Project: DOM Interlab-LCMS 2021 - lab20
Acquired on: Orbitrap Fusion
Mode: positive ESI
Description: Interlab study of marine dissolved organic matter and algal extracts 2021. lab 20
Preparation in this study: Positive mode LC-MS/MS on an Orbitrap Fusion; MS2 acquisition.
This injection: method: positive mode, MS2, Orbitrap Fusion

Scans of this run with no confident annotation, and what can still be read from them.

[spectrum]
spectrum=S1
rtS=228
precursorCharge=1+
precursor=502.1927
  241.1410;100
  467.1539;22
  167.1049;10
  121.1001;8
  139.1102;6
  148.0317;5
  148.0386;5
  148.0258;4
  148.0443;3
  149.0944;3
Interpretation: Precursor loses H2O + NH3 to 467.1539. Small ions: 139.1102 C9H15O+, 121.1001 C9H13+. Formula: undetermined. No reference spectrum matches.

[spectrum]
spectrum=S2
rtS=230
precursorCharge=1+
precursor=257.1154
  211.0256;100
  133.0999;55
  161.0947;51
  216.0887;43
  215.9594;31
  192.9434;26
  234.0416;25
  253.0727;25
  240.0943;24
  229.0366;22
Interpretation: Best ion formula, uncertain: C16H17O3+. Some main peaks are unassigned, so the spectrum may be mixed.

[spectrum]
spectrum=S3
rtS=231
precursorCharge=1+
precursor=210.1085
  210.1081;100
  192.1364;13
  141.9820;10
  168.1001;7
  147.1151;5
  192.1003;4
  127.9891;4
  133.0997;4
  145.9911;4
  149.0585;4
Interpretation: Ion formula C9H17NNaO3+; adduct and structure open. This ion alone may not settle the call.

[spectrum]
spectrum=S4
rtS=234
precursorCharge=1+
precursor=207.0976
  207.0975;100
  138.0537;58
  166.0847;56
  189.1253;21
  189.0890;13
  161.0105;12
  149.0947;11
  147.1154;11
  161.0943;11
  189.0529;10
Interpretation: Ion formula C10H16NaO3+; adduct and structure open. This ion alone may not settle the call.

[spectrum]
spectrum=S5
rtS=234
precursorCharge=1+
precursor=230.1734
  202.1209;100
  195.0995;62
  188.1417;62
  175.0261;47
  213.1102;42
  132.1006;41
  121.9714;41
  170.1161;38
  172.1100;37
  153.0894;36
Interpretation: Best ion formula, uncertain: C12H24NO3+.

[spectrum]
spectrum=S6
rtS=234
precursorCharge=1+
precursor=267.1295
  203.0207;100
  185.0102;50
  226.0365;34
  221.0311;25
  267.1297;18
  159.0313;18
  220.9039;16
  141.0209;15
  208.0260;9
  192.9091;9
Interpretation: Best ion formula, uncertain: C11H20N2NaO4+. This spectrum alone may not be enough to confirm it. Some main peaks are unassigned, so the spectrum may be mixed.

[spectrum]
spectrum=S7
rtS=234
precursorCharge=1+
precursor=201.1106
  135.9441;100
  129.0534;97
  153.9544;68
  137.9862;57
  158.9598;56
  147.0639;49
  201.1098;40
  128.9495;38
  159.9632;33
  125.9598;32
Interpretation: C10H17O4+; most likely C10H16O4 as [M+H]+. No structure assigned. Some main peaks are unassigned, so the spectrum may be mixed.

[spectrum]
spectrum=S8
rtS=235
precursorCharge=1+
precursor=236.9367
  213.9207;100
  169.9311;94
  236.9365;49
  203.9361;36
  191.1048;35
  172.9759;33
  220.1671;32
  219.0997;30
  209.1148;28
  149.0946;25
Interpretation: Likely inorganic or metal-containing ion.

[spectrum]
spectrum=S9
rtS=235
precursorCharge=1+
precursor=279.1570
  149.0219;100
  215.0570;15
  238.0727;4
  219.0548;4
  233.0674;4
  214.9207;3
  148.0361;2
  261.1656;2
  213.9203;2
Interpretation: C16H23O4+; most likely C16H22O4 as [M+H]+. No structure assigned. Likely class: Benzene and substituted derivatives.
Peak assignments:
149.0219 C8H5O3+
Candidates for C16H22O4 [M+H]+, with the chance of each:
0.17 Dibutyl phthalate, CCCCOC(=O)c1ccccc1C(=O)OCCCC
0.06 Diisobutyl phthalate, CC(C)COC(=O)c1ccccc1C(=O)OCC(C)C
0.04 Octyl hydrogen phthalate, CCCCCCCCOC(=O)c1ccccc1C(=O)O
0.73 other

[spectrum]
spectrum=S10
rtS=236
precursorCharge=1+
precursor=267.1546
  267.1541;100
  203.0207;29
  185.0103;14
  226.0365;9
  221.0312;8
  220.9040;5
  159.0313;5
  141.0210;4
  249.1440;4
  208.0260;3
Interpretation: Best ion formula, uncertain: C13H24NaO4+. This spectrum alone may not be enough to confirm it.

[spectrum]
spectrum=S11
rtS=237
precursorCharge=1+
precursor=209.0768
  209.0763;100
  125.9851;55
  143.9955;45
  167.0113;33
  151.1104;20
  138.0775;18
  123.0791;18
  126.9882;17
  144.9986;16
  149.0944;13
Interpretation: Ion formula C9H14NaO4+; adduct and structure open. This ion alone may not settle the call.

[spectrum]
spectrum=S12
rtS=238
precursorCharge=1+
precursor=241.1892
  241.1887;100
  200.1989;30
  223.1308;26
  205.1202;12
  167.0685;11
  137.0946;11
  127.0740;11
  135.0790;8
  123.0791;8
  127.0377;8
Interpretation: Best ion formula, uncertain: C13H25N2O2+. This ion alone may not settle the call.

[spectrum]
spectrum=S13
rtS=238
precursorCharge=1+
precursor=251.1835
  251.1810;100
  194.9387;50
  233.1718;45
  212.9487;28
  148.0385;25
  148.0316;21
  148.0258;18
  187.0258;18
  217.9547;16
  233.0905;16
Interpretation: Best ion formula, uncertain: C12H27O5+. This spectrum alone may not be enough to confirm it.

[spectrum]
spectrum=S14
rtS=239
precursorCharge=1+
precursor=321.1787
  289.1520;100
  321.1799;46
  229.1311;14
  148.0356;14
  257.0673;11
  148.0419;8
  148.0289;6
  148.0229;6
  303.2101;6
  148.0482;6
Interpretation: Best ion formula, uncertain: C17H25N2O4+.
Peak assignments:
229.1311 C14H17N2O+ (C3H8O3 lost)
289.1520 C16H21N2O3+ (CH4O lost)
321.1799 precursor

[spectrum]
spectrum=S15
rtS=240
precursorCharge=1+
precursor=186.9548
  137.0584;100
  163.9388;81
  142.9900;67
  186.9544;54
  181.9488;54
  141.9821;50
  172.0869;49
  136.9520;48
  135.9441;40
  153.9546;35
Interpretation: Likely inorganic or metal-containing ion.

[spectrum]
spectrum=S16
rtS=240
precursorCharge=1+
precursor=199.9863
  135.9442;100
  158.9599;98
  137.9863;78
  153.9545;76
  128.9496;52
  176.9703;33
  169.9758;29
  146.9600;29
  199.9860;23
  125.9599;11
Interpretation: Likely inorganic or metal-containing ion.

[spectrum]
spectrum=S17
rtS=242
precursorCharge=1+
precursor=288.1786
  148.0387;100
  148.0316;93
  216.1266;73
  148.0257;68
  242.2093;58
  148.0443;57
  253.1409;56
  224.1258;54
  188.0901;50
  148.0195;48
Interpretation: Best ion formula, uncertain: C14H26NO5+. This spectrum alone may not be enough to confirm it.

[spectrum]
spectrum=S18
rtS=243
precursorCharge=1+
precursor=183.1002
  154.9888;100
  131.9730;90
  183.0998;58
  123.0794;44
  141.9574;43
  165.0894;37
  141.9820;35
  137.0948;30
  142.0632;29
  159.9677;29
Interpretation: Ion formula C10H15O3+; adduct and structure open. Some main peaks are unassigned, so the spectrum may be mixed.

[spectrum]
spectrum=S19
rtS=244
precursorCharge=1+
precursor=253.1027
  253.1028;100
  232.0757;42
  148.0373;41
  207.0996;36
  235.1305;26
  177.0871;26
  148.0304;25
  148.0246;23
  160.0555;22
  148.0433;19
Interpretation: Best ion formula, uncertain: C11H18NaO5+. This ion alone may not settle the call.

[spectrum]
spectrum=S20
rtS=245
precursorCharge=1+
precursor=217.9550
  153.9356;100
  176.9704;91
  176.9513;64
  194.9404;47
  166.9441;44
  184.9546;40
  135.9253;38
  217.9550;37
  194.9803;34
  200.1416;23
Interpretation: Likely inorganic or metal-containing ion.

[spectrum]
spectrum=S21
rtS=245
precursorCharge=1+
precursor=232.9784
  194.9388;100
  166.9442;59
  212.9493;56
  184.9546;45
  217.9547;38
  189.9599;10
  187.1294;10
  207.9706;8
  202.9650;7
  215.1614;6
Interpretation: Likely inorganic or metal-containing ion.

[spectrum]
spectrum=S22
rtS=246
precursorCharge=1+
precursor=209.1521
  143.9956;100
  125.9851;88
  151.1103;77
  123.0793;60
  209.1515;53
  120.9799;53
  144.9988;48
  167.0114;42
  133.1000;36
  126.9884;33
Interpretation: Ion formula C13H21O2+; adduct and structure open.

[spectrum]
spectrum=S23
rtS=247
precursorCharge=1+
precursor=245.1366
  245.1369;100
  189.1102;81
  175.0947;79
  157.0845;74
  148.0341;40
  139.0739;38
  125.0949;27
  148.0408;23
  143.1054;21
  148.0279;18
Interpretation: Best ion formula, uncertain: C12H21O5+.
Peak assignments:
125.0949 C8H13O+
139.0739 C8H11O2+
143.1054 C8H15O2+
157.0845 C8H13O3+ (C4H8O2 lost)
175.0947 C8H15O4+ (C4H6O lost)
189.1102 C9H17O4+ (C3H4O lost)
245.1369 precursor

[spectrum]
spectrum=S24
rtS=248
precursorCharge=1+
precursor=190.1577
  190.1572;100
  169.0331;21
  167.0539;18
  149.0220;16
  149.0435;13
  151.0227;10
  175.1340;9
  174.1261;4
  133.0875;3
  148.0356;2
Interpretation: Likely siloxane background ion.

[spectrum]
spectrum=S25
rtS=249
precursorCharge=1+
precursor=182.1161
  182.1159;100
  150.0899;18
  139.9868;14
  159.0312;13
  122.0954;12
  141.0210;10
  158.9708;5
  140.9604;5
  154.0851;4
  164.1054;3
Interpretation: Best ion formula, uncertain: C10H16NO2+.

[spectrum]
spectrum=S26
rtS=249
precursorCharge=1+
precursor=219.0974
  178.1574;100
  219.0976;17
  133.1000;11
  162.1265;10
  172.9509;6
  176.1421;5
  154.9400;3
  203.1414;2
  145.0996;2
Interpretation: Ion formula C11H16NaO3+; adduct and structure open. This ion alone may not settle the call. Some main peaks are unassigned, so the spectrum may be mixed.

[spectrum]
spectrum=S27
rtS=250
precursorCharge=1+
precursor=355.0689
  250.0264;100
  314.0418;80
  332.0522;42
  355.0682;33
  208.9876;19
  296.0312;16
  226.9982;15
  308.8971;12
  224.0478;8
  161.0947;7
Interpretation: Likely iron adduct ion: FeC14H21NO6+.

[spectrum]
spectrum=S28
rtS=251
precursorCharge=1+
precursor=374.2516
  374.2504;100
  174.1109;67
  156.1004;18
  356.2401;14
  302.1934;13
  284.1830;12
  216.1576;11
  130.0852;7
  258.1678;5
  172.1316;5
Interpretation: C19H36NO6+; most likely C19H35NO6 as [M+H]+. No structure assigned.
Peak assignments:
130.0852 C6H12NO2+
156.1004 C8H14NO2+
172.1316 C9H18NO2+
174.1109 C8H16NO3+
216.1576 C11H22NO3+
258.1678 C13H24NO4+
284.1830 C15H26NO4+ (C4H10O2 lost)
302.1934 C15H28NO5+ (C4H8O lost)
356.2401 C19H34NO5+ (H2O lost)
374.2504 precursor

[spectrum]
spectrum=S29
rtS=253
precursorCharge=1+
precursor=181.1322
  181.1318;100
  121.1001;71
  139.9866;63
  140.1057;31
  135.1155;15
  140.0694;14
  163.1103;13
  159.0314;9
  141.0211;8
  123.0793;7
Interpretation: Best ion formula, uncertain: C10H17N2O+.

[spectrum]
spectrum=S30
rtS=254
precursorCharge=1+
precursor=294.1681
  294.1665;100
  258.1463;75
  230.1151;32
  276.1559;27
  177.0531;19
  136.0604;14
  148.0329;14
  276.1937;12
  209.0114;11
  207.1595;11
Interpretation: Best ion formula, uncertain: C16H24NO4+.
Peak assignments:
177.0531 C10H9O3+
207.1595 C13H21NO+•
230.1151 C14H16NO2+ (C2H8O2 lost)
258.1463 C16H20NO2+ (2 H2O lost)
276.1559 C16H22NO3+ (H2O lost)
294.1665 precursor
